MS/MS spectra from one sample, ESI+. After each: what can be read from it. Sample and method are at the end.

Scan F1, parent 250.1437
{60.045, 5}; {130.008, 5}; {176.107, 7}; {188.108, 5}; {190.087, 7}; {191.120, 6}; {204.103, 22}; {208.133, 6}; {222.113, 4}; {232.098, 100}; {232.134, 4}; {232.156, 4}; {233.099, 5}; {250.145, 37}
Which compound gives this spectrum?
Best ion formula, uncertain: C14H20NO3+. Elutes at 10.6 min.

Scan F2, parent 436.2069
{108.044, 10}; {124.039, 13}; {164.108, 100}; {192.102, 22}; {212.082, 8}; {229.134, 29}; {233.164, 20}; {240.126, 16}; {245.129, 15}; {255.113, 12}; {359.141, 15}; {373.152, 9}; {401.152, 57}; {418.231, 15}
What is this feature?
By mass alone: 164.108 C10H14NO+, 124.039 C6H6NO2+, 108.044 C6H6NO+. Elutes at 10.6 min.

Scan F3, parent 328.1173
{86.097, 3}; {175.095, 3}; {211.145, 6}; {257.056, 3}; {270.168, 4}; {282.113, 100} <C17H16NO3+ loss of CH2O2>; {283.117, 6}; {300.124, 3}; {310.110, 3}; {311.141, 3}; {328.119, 21} <C18H18NO5+ (precursor)>
Which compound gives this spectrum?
Best ion formula, uncertain: C18H18NO5+. Confidence 0.54. Elutes at 10.6 min.

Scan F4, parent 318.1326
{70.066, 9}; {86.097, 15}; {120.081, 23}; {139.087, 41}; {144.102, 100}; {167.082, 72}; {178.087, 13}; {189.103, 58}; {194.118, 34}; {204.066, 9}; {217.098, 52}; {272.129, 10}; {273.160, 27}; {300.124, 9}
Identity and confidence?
Reads as calcium adduct ion (CaC11H24N3O5+). Confidence 0.54. Elutes at 10.6 min.

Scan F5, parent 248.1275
{70.066, 16} <C4H8N+>; {72.082, 13} <C4H10N+>; {111.045, 62} <C6H7O2+>; {116.071, 18} <C5H10NO2+>; {138.092, 28} <C8H12NO+>; {178.086, 14} <C10H12NO2+ loss of C4H6O>; {202.087, 100} <C12H12NO2+ loss of C2H6O>; {202.122, 32}; {206.081, 19}; {224.928, 47}; {230.082, 96}; {230.140, 20}; {231.064, 28}; {248.129, 68} <C14H18NO3+ (precursor)>
Which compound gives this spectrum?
Best ion formula, uncertain: C14H18NO3+. Confidence 0.79. Elutes at 10.6 min.

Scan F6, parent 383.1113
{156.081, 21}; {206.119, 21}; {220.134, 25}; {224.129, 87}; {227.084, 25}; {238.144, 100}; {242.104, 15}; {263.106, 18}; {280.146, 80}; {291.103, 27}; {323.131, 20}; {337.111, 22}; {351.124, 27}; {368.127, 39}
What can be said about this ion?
By mass alone: 156.081 C11H10N+. Elutes at 10.5 min.

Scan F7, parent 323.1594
{164.108, 5} <C10H14NO+>; {175.124, 17} <C11H15N2+>; {189.103, 16} <C11H13N2O+>; {191.119, 9} <C11H15N2O+>; {203.118, 21} <C12H15N2O+>; {217.134, 7} <C13H17N2O+>; {221.129, 35} <C12H17N2O2+>; {245.129, 26} <C14H17N2O2+ loss of C2H6O3>; {263.139, 40} <C14H19N2O3+ loss of C2H4O2>; {291.066, 100}; {292.071, 9}; {305.151, 21} <C16H21N2O4+ loss of H2O>; {308.068, 6}; {323.159, 28} <C16H23N2O5+ (precursor)>
Best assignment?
Best ion formula, uncertain: C16H23N2O5+. This scan alone may not settle the call. Confidence 0.78. Elutes at 10.6 min.

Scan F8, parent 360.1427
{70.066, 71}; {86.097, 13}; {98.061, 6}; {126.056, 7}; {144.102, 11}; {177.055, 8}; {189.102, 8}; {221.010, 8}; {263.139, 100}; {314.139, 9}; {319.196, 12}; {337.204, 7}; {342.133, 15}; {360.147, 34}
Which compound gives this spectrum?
Losses from the precursor: H2O to 342.133. By mass alone: 144.102 C7H14NO2+, 126.056 C6H8NO2+, 98.061 C5H8NO+, 86.097 C5H12N+, 70.066 C4H8N+. Commonly read as 70.066 (proline immonium), though other structures fit. Elutes at 10.6 min.

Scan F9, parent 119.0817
{60.045, 100} <C2H6NO+ loss of C2H5NO>; {72.082, 4}; {72.938, 2}; {73.085, 12}; {79.019, 5}; {88.024, 21}; {91.055, 19}; {97.029, 9}; {97.992, 5}; {103.055, 3}; {113.964, 23}; {116.002, 3}
What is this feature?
Best ion formula, uncertain: C4H11N2O2+. Another ion of the same compound would help confirm this. Confidence 0.78. Elutes at 10.6 min.

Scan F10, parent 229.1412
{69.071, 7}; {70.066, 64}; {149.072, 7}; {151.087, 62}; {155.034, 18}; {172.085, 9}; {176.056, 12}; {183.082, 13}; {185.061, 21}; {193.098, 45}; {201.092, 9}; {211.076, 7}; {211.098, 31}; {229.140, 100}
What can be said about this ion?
By mass alone: 70.066 C4H8N+. Commonly read as 70.066 (proline immonium), though other structures fit. Elutes at 10.5 min.

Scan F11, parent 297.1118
{69.071, 4} <C5H9+>; {86.097, 5}; {109.029, 4} <C6H5O2+>; {138.056, 5}; {139.087, 9}; {151.087, 22}; {152.108, 6}; {175.088, 6}; {187.076, 100} <C12H11O2+>; {193.098, 22}; {211.108, 33}; {251.106, 9}; {256.263, 10}; {265.088, 5}
What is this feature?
Best ion formula, uncertain: C18H17O4+. Confidence 0.72. Elutes at 10.6 min.

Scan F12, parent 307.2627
{69.071, 15} <C5H9+>; {81.034, 22} <C5H5O+>; {81.071, 18} <C6H9+>; {93.070, 18} <C7H9+>; {95.050, 18} <C6H7O+>; {95.086, 22} <C7H11+>; {107.086, 13} <C8H11+>; {109.102, 12} <C8H13+>; {121.102, 12} <C9H13+>; {123.118, 12} <C9H15+>; {182.118, 14}; {217.135, 13}; {247.087, 100}; {289.155, 15}
Best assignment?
Likely formula C20H34O2 ([M+H]+, ion C20H35O2+). Confidence 0.76. Elutes at 10.6 min.

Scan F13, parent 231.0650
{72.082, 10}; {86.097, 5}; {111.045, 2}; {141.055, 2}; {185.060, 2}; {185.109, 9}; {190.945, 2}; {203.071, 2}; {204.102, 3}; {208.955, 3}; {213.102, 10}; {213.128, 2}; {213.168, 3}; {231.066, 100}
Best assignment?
Losses from the precursor: CO to 203.071, CH2O2 to 185.060. By mass alone: 141.055 C7H9O3+, 111.045 C6H7O2+, 72.082 C4H10N+. Elutes at 10.6 min.

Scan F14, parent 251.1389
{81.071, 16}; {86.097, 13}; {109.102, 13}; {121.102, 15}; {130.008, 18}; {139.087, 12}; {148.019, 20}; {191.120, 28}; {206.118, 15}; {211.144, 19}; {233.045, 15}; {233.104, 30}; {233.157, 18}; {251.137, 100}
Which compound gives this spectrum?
Losses from the precursor: CH3NO to 206.118, C2H4O2 to 191.120. By mass alone: 139.087 C7H11N2O+, 121.102 C9H13+, 109.102 C8H13+, 86.097 C5H12N+. Commonly read as 86.097 (leucine or isoleucine immonium), though other structures fit. Elutes at 10.6 min.

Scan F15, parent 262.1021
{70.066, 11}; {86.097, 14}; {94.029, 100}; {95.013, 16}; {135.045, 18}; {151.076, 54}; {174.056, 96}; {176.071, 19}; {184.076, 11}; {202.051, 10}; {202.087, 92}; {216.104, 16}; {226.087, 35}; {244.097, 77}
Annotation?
By mass alone: 95.013 C5H3O2+, 94.029 C5H4NO+, 70.066 C4H8N+. Elutes at 10.6 min.

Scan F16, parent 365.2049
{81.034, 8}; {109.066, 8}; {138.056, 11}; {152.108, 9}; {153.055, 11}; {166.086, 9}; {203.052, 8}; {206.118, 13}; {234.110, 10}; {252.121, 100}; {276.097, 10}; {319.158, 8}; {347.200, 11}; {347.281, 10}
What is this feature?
By mass alone: 152.108 C9H14NO+, 138.056 C7H8NO2+. Elutes at 10.6 min.

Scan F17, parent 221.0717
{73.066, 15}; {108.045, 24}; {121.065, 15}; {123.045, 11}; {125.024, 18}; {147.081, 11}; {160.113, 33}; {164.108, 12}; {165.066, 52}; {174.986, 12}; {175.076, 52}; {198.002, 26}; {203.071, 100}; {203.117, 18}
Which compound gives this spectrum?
By mass alone: 121.065 C8H9O+. Elutes at 10.6 min.

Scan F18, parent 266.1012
{81.034, 8} <C5H5O+>; {100.076, 19} <C5H10NO+>; {121.065, 8} <C8H9O+>; {121.102, 8} <C9H13+>; {147.092, 7}; {154.050, 9} <C7H8NO3+>; {155.118, 9}; {163.076, 100} <C10H11O2+>; {178.088, 17} <C10H12NO2+ loss of C3H4O3>; {196.075, 8}; {220.135, 19}; {221.129, 12}; {248.128, 12}; {248.165, 9}
Which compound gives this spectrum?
Likely formula C13H15NO5 ([M+H]+, ion C13H16NO5+). This scan alone may not settle the call. Confidence 0.73. Elutes at 10.6 min.

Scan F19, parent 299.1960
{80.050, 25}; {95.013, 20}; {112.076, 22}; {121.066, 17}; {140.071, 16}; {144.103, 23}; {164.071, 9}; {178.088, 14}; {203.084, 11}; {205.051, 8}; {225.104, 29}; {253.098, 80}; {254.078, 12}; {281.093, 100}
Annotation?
By mass alone: 144.103 C7H14NO2+, 140.071 C7H10NO2+, 121.066 C8H9O+, 112.076 C6H10NO+, 95.013 C5H3O2+, 80.050 C5H6N+. Elutes at 10.5 min.

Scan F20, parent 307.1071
{55.055, 7} <C4H7+>; {69.071, 9}; {81.070, 15} <C6H9+>; {83.050, 8} <C5H7O+>; {93.071, 13} <C7H9+>; {95.050, 16} <C6H7O+>; {95.086, 14}; {107.086, 8}; {109.102, 10}; {111.081, 9}; {123.118, 7}; {217.135, 13}; {247.087, 100} <C16H11N2O+ loss of C2H4O2>; {289.156, 11}
What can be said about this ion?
Best ion formula, uncertain: C18H15N2O3+. This spectrum alone may not be enough to confirm it. Confidence 0.58. Elutes at 10.5 min.

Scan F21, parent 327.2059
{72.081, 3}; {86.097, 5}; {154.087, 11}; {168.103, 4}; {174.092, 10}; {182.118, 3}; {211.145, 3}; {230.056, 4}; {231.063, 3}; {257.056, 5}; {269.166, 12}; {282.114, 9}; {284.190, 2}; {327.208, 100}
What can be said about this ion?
Reads as metal adduct ion. Confidence 0.54. Elutes at 10.5 min.

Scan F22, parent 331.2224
{69.071, 7} <C5H9+>; {72.081, 12} <C4H10N+>; {81.034, 6} <C5H5O+>; {86.097, 55} <C5H12N+>; {138.091, 9} <C8H12NO+>; {177.056, 7} <C10H9O3+>; {181.134, 20} <C10H17N2O+>; {186.149, 10} <C10H20NO2+>; {200.129, 7} <C10H18NO3+>; {245.129, 6}; {271.099, 13}; {313.213, 100} <C16H29N2O4+ loss of H2O>; {314.215, 6}; {316.091, 32}
What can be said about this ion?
Best ion formula, uncertain: C16H31N2O5+. Confidence 0.56. Elutes at 10.5 min.

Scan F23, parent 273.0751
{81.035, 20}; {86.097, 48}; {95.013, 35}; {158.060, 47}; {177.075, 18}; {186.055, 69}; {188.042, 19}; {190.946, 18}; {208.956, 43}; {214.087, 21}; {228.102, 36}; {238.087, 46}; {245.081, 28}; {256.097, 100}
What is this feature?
Losses from the precursor: CO to 245.081. By mass alone: 95.013 C5H3O2+, 86.097 C5H12N+. Commonly read as 86.097 (leucine or isoleucine immonium), though other structures fit. Elutes at 10.5 min.

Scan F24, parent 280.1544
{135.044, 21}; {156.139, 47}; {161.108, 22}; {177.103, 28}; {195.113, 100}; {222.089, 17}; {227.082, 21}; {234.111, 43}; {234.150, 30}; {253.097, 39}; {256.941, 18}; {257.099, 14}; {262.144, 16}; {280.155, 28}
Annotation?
Best ion formula, uncertain: C15H22NO4+. Elutes at 10.6 min.

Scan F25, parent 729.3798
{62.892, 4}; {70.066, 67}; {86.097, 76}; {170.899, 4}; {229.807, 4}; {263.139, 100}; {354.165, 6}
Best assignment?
Ranked ion formulas (unconfirmed): C35H57N2O14+ 0.23. By mass alone: 86.097 C5H12N+, 70.066 C4H8N+. Commonly read as 86.097 (leucine or isoleucine immonium), 70.066 (proline immonium), though other structures fit. Elutes at 10.5 min.

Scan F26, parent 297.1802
{86.097, 6} <C5H12N+>; {120.081, 4} <C8H10N+>; {139.087, 8} <C7H11N2O+>; {151.087, 22} <C8H11N2O+>; {152.107, 11} <C9H14NO+>; {175.088, 6}; {177.103, 4} <C10H13N2O+>; {187.076, 100} <C12H11O2+>; {188.079, 6}; {193.098, 22} <C10H13N2O2+>; {211.109, 30} <C10H15N2O3+ loss of C5H10O>; {251.110, 10}; {256.265, 10}; {297.183, 75} <C15H25N2O4+ (precursor)>
Which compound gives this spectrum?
Best ion formula, uncertain: C15H25N2O4+. Another ion of the same compound would help confirm this. Confidence 0.61. Elutes at 10.6 min.

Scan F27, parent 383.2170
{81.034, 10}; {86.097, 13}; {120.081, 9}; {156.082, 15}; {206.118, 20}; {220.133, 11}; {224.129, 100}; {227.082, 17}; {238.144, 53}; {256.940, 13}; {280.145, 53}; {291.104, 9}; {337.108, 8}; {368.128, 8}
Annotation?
By mass alone: 156.082 C11H10N+, 120.081 C8H10N+, 86.097 C5H12N+, 81.034 C5H5O+. Elutes at 10.6 min.

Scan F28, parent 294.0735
{81.070, 9} <C6H9+>; {95.013, 15} <C5H3O2+>; {95.050, 8} <C6H7O+>; {120.081, 100} <C8H10N+>; {166.058, 8}; {212.092, 10}; {221.156, 9}; {222.129, 11}; {248.129, 16}; {248.165, 10}; {252.065, 7} <C13H11NNaO3+ loss of C2H2O>; {266.085, 8}; {267.150, 12}; {294.076, 47} <C15H13NNaO4+ (precursor)>
Which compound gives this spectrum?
Likely formula C15H13NO4 ([M+Na]+, ion C15H13NNaO4+). Another ion of the same compound would help confirm this. Confidence 0.73. Elutes at 10.6 min.

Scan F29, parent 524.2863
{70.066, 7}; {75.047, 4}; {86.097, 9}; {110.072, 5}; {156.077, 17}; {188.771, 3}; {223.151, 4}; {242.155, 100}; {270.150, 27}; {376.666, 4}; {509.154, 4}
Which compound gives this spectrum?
Ranked ion formulas (unconfirmed): C28H38N5O5+ 0.19. By mass alone: 156.077 C6H10N3O2+, 110.072 C5H8N3+, 86.097 C5H12N+. Elutes at 10.6 min.

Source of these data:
Source given for the study: cereal vinegar sediment (food)
Mass spectrometer: Q Exactive HF-X
Study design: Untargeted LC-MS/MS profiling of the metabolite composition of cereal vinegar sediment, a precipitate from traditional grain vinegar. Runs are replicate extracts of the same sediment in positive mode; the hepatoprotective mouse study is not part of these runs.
Method: positive mode, HSS T3, Q Exactive HF-X
Material: cereal vinegar sediment
Extract: 80% methanol
Data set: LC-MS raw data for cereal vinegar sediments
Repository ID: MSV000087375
